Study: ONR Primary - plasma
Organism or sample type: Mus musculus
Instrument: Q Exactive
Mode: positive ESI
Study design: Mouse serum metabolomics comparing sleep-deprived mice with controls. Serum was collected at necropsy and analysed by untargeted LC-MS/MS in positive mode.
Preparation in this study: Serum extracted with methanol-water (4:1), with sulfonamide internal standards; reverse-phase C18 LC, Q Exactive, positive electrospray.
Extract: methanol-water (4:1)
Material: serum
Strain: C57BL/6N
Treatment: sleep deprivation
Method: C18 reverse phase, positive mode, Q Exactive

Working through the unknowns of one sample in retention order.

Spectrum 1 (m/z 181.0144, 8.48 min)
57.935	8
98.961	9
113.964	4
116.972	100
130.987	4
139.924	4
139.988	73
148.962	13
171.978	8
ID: Likely inorganic or metal-containing ion.

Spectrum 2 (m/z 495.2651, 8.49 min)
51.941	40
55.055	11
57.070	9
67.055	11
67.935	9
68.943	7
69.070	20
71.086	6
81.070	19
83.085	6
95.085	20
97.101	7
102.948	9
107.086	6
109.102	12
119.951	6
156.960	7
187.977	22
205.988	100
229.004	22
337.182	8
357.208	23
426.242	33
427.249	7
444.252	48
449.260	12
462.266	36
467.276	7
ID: Precursor loses CH2O2 to 449.260. By mass alone: 109.102 C8H13+, 107.086 C8H11+, 97.101 C7H13+, 95.085 C7H11+, 83.085 C6H11+, 81.070 C6H9+, 71.086 C5H11+, 69.070 C5H9+, 67.055 C5H7+, 57.070 C4H9+, 55.055 C4H7+.

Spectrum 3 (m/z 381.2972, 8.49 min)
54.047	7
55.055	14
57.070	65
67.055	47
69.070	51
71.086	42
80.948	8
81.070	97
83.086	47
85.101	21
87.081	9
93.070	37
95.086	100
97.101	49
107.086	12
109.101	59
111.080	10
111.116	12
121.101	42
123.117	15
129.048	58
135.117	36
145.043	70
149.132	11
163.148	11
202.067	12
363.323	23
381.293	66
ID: Tentatively the lipid MG 18:0 (C21H42O4, [M+Na]+). This scan alone may not settle the call.
Annotated peaks: 163.148 C12H19+; 149.132 C11H17+; 135.117 C10H15+; 123.117 C9H15+; 121.101 C9H13+; 111.116 C8H15+; 111.080 C7H11O+; 109.101 C8H13+; 107.086 C8H11+; 97.101 C7H13+; 95.086 C7H11+; 93.070 C7H9+; 87.081 C5H11O+; 85.101 C6H13+; 83.086 C6H11+; 81.070 C6H9+; 71.086 C5H11+; 69.070 C5H9+; 67.055 C5H7+; 57.070 C4H9+; 55.055 C4H7+
